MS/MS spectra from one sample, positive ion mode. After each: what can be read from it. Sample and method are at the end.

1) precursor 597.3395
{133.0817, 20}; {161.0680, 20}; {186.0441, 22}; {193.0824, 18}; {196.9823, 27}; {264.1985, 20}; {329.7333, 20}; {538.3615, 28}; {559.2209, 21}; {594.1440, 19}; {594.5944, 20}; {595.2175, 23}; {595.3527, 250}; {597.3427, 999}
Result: Ion formula C30H54KO9+; adduct and structure open. Another ion of the same compound would help confirm this. Retention 12.8 min.

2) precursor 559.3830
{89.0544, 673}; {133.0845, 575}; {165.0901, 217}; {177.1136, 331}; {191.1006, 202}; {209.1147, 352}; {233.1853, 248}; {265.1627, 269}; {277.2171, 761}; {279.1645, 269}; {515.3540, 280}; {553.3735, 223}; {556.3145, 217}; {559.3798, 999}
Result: Tentative composition C30H55O9+. A better scan would help confirm this. Retention 12.8 min.

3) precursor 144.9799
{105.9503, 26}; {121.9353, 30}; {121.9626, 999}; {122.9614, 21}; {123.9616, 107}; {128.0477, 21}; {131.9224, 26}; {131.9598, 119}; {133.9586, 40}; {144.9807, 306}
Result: Likely inorganic or metal-containing ion. Retention 12.8 min.

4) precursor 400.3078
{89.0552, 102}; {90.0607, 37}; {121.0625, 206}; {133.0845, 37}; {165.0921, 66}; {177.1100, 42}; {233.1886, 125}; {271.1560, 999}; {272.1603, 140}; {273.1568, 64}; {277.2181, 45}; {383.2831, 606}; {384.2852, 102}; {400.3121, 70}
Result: Ion formula C22H42NO5+; adduct and structure open. A better scan would help confirm this. Retention 12.8 min.

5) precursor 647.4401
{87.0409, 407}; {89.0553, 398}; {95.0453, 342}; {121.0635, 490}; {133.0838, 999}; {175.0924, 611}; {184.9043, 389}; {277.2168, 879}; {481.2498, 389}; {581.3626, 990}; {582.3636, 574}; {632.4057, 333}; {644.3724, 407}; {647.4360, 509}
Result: Tentative composition C34H63O11+. A better scan would help confirm this. Some main peaks are unassigned, so the spectrum may be mixed. Retention 12.8 min.

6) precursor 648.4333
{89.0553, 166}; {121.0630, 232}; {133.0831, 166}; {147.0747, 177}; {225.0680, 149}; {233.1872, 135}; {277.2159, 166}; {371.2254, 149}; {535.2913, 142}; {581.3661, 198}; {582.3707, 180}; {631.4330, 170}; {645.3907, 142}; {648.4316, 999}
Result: Tentative composition C34H63O11+. What was isolated is the M+1 isotope of that ion. Retention 12.9 min.

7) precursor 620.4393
{89.0555, 62}; {121.0618, 28}; {133.0837, 71}; {147.0790, 22} C10H11O+; {165.0897, 20}; {177.1119, 39}; {233.1898, 82}; {277.2176, 82} C18H29O2+; {321.2442, 24}; {491.2889, 24}; {603.4129, 274} C32H59O10+ (NH3 lost); {604.4159, 110}; {605.4230, 18}; {620.4395, 999} precursor
Result: [M+NH4]+ of C32H58O10; best candidate, uncertain: Igepal CA, CC(C)(C)CC(C)(C)c1ccc(OCCOCCOCCOCCOCCOCCOCCOCCOCCO)cc1. Likely class: Benzene and substituted derivatives. Retention 12.9 min.
Structure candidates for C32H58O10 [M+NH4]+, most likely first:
  0.60 Igepal CA, CC(C)(C)CC(C)(C)c1ccc(OCCOCCOCCOCCOCCOCCOCCOCCOCCO)cc1
  0.13 CCCCCCCCc1ccc(OCCOCCOCCOCCOCCOCCOCCOCCOCCO)cc1
  0.27 not listed

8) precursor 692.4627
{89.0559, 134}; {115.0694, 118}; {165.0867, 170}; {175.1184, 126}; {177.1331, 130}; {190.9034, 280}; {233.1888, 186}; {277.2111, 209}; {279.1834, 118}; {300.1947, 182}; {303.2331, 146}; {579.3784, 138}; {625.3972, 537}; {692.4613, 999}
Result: Tentative composition C35H66NO12+. The call may need more than this one scan. Retention 12.9 min.

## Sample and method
Organism: Citrus sinensis
Mass spectrometer: maXis 4G
Study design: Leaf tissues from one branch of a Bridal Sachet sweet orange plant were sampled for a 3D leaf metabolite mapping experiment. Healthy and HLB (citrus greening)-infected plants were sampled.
Extract: ethanol (100%)
Material: leaf
Project: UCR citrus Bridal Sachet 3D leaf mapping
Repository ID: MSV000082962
